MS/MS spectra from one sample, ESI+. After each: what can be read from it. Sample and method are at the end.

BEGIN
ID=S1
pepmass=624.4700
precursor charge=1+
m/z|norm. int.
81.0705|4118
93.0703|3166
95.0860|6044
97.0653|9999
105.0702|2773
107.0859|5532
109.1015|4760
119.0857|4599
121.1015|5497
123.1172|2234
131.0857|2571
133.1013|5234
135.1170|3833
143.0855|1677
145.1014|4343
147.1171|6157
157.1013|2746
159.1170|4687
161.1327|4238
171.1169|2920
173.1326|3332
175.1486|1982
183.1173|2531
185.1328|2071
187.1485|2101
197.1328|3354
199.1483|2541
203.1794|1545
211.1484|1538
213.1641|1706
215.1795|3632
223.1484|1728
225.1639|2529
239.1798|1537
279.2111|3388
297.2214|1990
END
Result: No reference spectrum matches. No formula scored well. Small ions: 173.1326 C13H17+, 171.1169 C13H15+, 161.1327 C12H17+, 157.1013 C12H13+, 143.0855 C11H11+, 131.0857 C10H11+, 123.1172 C9H15+, 119.0857 C9H11+, 109.1015 C8H13+, 107.0859 C8H11+, 105.0702 C8H9+, 97.0653 C6H9O+, 95.0860 C7H11+, 93.0703 C7H9+, 81.0705 C6H9+. Observed at 462 s.

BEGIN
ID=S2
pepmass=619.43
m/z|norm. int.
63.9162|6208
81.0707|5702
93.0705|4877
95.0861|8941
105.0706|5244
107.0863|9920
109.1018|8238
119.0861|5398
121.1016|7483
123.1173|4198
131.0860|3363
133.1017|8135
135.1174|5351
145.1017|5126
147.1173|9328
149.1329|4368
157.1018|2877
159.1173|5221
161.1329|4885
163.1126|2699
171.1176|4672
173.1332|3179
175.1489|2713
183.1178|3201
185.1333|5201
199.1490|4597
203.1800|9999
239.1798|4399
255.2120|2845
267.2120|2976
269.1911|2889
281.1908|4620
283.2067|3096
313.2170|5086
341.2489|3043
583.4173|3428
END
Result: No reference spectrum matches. No formula scored well. Small ions: 173.1332 C13H17+, 171.1176 C13H15+, 163.1126 C11H15O+, 161.1329 C12H17+, 157.1018 C12H13+, 149.1329 C11H17+, 131.0860 C10H11+, 123.1173 C9H15+, 119.0861 C9H11+, 109.1018 C8H13+, 107.0863 C8H11+, 105.0706 C8H9+, 95.0861 C7H11+, 93.0705 C7H9+. Observed at 466 s.

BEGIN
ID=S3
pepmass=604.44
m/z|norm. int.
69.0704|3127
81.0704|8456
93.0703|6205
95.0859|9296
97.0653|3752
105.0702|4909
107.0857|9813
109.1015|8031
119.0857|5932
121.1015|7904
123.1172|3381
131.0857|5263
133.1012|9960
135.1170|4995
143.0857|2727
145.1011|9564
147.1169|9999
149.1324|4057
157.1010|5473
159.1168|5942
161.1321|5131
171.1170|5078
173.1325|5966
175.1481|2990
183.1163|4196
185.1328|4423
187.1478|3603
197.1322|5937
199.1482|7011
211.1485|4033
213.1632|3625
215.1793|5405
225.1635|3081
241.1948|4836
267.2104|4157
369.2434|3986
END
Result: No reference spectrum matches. No formula scored well. Small ions: 173.1325 C13H17+, 171.1170 C13H15+, 161.1321 C12H17+, 157.1010 C12H13+, 149.1324 C11H17+, 143.0857 C11H11+, 131.0857 C10H11+, 123.1172 C9H15+, 119.0857 C9H11+, 109.1015 C8H13+, 107.0857 C8H11+, 105.0702 C8H9+, 97.0653 C6H9O+, 95.0859 C7H11+, 93.0703 C7H9+, 81.0704 C6H9+, 69.0704 C5H9+. Observed at 467 s.

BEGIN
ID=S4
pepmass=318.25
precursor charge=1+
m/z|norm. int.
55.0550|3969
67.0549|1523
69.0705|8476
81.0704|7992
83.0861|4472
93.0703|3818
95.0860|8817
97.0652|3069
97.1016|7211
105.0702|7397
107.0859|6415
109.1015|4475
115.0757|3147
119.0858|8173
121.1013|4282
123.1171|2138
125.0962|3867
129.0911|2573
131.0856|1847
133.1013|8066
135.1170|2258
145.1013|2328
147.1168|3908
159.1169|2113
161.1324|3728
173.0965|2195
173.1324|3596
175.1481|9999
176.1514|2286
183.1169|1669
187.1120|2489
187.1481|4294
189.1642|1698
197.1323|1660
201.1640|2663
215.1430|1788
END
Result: Best ion formula, uncertain: C21H33O2+. The selected precursor is its M+1 isotope peak. Confidence 0.52. Observed at 468 s.

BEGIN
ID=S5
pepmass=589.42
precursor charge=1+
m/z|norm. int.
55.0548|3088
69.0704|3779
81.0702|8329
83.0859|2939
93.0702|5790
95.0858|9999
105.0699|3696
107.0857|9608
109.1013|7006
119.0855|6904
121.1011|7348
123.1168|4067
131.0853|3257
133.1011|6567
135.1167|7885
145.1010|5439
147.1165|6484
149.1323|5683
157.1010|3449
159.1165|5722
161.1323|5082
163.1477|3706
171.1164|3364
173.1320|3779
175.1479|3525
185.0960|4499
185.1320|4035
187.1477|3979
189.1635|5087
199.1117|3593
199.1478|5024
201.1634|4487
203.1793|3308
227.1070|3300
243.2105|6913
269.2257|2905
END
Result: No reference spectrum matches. No formula scored well. Small ions: 173.1320 C13H17+, 171.1164 C13H15+, 163.1477 C12H19+, 161.1323 C12H17+, 157.1010 C12H13+, 149.1323 C11H17+, 131.0853 C10H11+, 123.1168 C9H15+, 119.0855 C9H11+, 109.1013 C8H13+, 107.0857 C8H11+, 105.0699 C8H9+, 95.0858 C7H11+, 93.0702 C7H9+, 83.0859 C6H11+, 81.0702 C6H9+, 69.0704 C5H9+, 55.0548 C4H7+. Observed at 470 s.

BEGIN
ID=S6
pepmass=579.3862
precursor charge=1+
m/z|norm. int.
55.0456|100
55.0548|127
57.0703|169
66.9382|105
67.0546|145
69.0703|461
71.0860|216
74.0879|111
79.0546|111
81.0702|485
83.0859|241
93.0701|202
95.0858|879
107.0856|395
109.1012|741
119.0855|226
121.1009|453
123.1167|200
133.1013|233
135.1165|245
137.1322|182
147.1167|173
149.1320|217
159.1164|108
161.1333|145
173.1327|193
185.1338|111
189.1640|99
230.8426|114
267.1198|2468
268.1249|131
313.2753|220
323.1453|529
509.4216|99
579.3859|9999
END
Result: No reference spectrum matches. No formula scored well. Small ions: 173.1327 C13H17+, 161.1333 C12H17+, 149.1320 C11H17+, 137.1322 C10H17+, 123.1167 C9H15+, 119.0855 C9H11+, 109.1012 C8H13+, 107.0856 C8H11+, 95.0858 C7H11+, 93.0701 C7H9+, 83.0859 C6H11+, 81.0702 C6H9+, 71.0860 C5H11+, 69.0703 C5H9+, 67.0546 C5H7+, 57.0703 C4H9+, 55.0548 C4H7+. Observed at 471 s.

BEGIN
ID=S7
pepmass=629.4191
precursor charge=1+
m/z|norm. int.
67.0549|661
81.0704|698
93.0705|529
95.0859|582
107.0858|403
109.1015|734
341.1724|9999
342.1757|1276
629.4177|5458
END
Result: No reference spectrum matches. No formula scored well. Small ions: 109.1015 C8H13+, 95.0859 C7H11+, 93.0705 C7H9+, 81.0704 C6H9+, 67.0549 C5H7+. Observed at 473 s.

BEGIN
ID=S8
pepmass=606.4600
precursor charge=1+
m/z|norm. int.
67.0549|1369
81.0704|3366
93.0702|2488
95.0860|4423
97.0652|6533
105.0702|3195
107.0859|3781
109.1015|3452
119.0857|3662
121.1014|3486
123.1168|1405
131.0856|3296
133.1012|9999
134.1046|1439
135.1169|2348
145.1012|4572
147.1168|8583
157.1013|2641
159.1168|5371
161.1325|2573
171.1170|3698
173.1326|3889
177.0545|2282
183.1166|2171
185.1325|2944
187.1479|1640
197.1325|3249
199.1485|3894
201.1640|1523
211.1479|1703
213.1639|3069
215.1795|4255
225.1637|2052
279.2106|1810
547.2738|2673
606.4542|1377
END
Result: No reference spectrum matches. No formula scored well. Small ions: 173.1326 C13H17+, 171.1170 C13H15+, 161.1325 C12H17+, 157.1013 C12H13+, 131.0856 C10H11+, 123.1168 C9H15+, 119.0857 C9H11+, 109.1015 C8H13+, 107.0859 C8H11+, 105.0702 C8H9+, 97.0652 C6H9O+, 95.0860 C7H11+, 93.0702 C7H9+, 81.0704 C6H9+, 67.0549 C5H7+. Observed at 491 s.

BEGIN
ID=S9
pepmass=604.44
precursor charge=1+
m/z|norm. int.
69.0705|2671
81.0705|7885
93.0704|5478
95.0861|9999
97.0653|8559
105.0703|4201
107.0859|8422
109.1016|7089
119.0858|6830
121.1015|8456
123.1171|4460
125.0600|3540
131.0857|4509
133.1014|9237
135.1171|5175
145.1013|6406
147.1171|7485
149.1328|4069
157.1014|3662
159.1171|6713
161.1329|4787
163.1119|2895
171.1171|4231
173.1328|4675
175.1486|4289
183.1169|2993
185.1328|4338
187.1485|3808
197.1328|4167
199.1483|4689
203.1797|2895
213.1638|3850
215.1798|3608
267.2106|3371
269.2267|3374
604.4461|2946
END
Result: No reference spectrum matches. No formula scored well. Small ions: 173.1328 C13H17+, 171.1171 C13H15+, 163.1119 C11H15O+, 161.1329 C12H17+, 157.1014 C12H13+, 149.1328 C11H17+, 131.0857 C10H11+, 125.0600 C7H9O2+, 123.1171 C9H15+, 119.0858 C9H11+, 109.1016 C8H13+, 107.0859 C8H11+, 105.0703 C8H9+, 97.0653 C6H9O+, 95.0861 C7H11+, 93.0704 C7H9+, 81.0705 C6H9+, 69.0705 C5H9+. Observed at 500 s.

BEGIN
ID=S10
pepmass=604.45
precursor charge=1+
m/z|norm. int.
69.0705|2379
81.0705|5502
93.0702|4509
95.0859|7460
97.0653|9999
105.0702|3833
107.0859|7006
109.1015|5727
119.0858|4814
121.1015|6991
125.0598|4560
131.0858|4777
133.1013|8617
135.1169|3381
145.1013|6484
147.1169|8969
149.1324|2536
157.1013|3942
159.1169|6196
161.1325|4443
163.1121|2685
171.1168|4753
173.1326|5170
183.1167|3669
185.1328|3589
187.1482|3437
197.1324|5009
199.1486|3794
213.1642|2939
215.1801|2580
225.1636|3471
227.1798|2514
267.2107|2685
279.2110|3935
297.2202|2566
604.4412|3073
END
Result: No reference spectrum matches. No formula scored well. Small ions: 173.1326 C13H17+, 171.1168 C13H15+, 163.1121 C11H15O+, 161.1325 C12H17+, 157.1013 C12H13+, 149.1324 C11H17+, 131.0858 C10H11+, 125.0598 C7H9O2+, 119.0858 C9H11+, 109.1015 C8H13+, 107.0859 C8H11+, 105.0702 C8H9+, 97.0653 C6H9O+, 95.0859 C7H11+, 93.0702 C7H9+, 81.0705 C6H9+, 69.0705 C5H9+. Observed at 511 s.

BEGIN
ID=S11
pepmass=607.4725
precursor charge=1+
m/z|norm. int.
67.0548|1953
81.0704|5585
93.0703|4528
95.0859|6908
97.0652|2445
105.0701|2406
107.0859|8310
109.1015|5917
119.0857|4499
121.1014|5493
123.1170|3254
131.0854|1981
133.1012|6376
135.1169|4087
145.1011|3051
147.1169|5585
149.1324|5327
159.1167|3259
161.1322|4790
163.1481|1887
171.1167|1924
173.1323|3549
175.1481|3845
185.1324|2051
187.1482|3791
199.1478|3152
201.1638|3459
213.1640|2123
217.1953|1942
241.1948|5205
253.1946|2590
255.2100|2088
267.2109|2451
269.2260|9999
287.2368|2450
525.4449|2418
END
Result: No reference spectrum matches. No formula scored well. Small ions: 173.1323 C13H17+, 171.1167 C13H15+, 163.1481 C12H19+, 161.1322 C12H17+, 149.1324 C11H17+, 131.0854 C10H11+, 123.1170 C9H15+, 119.0857 C9H11+, 109.1015 C8H13+, 107.0859 C8H11+, 105.0701 C8H9+, 97.0652 C6H9O+, 95.0859 C7H11+, 93.0703 C7H9+, 81.0704 C6H9+, 67.0548 C5H7+. Observed at 514 s.

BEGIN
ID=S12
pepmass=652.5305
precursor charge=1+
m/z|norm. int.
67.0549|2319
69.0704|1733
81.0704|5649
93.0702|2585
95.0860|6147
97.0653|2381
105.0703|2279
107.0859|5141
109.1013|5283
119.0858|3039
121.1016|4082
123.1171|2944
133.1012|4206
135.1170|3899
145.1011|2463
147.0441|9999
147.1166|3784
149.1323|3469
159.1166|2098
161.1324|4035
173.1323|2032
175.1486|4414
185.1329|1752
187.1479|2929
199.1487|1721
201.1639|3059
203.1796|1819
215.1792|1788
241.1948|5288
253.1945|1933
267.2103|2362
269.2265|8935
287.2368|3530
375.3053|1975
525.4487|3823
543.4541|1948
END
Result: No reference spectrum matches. No formula scored well. Small ions: 173.1323 C13H17+, 161.1324 C12H17+, 149.1323 C11H17+, 123.1171 C9H15+, 119.0858 C9H11+, 109.1013 C8H13+, 107.0859 C8H11+, 105.0703 C8H9+, 97.0653 C6H9O+, 95.0860 C7H11+, 93.0702 C7H9+, 81.0704 C6H9+, 69.0704 C5H9+, 67.0549 C5H7+. Observed at 515 s.

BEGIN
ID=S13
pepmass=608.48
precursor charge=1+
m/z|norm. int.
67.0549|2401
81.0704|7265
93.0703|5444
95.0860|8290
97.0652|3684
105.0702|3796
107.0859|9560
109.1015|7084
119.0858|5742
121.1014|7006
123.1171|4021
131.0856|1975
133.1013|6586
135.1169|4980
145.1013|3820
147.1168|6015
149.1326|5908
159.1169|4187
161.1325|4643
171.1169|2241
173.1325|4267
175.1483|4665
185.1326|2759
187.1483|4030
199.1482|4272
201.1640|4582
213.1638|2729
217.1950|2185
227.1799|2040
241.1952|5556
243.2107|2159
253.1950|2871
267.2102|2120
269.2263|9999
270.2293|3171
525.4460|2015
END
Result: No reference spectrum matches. No formula scored well. Small ions: 173.1325 C13H17+, 171.1169 C13H15+, 161.1325 C12H17+, 149.1326 C11H17+, 131.0856 C10H11+, 123.1171 C9H15+, 119.0858 C9H11+, 109.1015 C8H13+, 107.0859 C8H11+, 105.0702 C8H9+, 97.0652 C6H9O+, 95.0860 C7H11+, 93.0703 C7H9+, 81.0704 C6H9+, 67.0549 C5H7+. Observed at 515 s.

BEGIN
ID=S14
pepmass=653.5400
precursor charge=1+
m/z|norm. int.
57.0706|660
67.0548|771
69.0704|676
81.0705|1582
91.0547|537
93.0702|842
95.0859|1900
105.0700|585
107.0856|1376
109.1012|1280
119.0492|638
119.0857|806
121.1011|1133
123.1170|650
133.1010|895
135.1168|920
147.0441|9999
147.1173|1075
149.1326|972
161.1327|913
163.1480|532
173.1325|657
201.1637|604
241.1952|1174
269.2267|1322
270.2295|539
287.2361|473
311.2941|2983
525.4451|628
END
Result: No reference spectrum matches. No formula scored well. Small ions: 173.1325 C13H17+, 163.1480 C12H19+, 161.1327 C12H17+, 149.1326 C11H17+, 123.1170 C9H15+, 119.0857 C9H11+, 109.1012 C8H13+, 107.0856 C8H11+, 105.0700 C8H9+, 95.0859 C7H11+, 93.0702 C7H9+, 91.0547 C7H7+, 81.0705 C6H9+, 69.0704 C5H9+, 67.0548 C5H7+, 57.0706 C4H9+. Observed at 516 s.

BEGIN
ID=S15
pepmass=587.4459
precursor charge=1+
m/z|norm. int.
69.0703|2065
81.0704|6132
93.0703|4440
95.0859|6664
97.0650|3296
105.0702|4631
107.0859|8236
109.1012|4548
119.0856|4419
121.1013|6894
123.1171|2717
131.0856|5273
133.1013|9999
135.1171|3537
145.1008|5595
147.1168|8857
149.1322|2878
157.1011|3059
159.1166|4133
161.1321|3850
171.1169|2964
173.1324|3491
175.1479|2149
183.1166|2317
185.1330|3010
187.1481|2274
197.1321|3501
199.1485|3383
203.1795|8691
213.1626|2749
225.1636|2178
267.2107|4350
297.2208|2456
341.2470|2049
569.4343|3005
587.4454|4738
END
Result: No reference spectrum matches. No formula scored well. Small ions: 173.1324 C13H17+, 171.1169 C13H15+, 161.1321 C12H17+, 157.1011 C12H13+, 149.1322 C11H17+, 131.0856 C10H11+, 123.1171 C9H15+, 119.0856 C9H11+, 109.1012 C8H13+, 107.0859 C8H11+, 105.0702 C8H9+, 97.0650 C6H9O+, 95.0859 C7H11+, 93.0703 C7H9+, 81.0704 C6H9+, 69.0703 C5H9+. Observed at 520 s.

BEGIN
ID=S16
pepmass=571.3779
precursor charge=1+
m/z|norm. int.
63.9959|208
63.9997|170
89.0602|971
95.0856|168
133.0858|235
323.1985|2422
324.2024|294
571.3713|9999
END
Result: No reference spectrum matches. No formula scored well. Small ions: 95.0856 C7H11+, 89.0602 C4H9O2+. Commonly read as 89.0602 (polyethylene glycol unit), though other structures fit. Observed at 522 s.

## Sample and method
Species: Euphorbiaceae
Acquired on: Q-Exactive Plus
Preparation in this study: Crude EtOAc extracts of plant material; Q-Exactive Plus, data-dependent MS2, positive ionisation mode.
Setting: New Caledonia
Method: Q-Exactive Plus, ddMS2, positive mode
Material: plant crude extract
Extract: ethyl acetate
Title: New Caledonian Euphorbiaceae part1
